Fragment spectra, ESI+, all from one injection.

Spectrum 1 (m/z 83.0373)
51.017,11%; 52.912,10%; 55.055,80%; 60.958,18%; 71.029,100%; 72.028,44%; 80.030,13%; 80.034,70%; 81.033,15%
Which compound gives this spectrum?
Unknown. Eluted at 759 s.

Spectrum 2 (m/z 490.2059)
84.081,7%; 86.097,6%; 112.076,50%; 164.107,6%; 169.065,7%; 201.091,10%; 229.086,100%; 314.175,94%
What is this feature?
Mass differences fit C6H8O6 to 314.175. Ion C25H32NO9+, likely [M+H]+ of C25H31NO9; structure open. Class: Organooxygen compounds. Eluted at 745 s.
Ranked candidates for C25H31NO9 [M+H]+: COc1cc(C=CC=CC=CC(=O)N2CCCCC2)ccc1OC1OC(C(=O)O)C(O)C(O)C1O (in silico) 0.15 | none of these 0.85

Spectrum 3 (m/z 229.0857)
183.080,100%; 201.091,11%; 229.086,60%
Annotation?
Mass differences fit CO to 201.091, CH2O2 to 183.080. Ion C14H13O3+, likely [M+H]+ of C14H12O3; structure open. Eluted at 771 s.

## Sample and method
Sample origin: Homo sapiens
Preparation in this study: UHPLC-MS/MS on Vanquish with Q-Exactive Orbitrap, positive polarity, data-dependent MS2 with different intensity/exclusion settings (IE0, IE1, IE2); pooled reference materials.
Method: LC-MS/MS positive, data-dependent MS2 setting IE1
Material: plasma (reference material SRM 1950)
Study: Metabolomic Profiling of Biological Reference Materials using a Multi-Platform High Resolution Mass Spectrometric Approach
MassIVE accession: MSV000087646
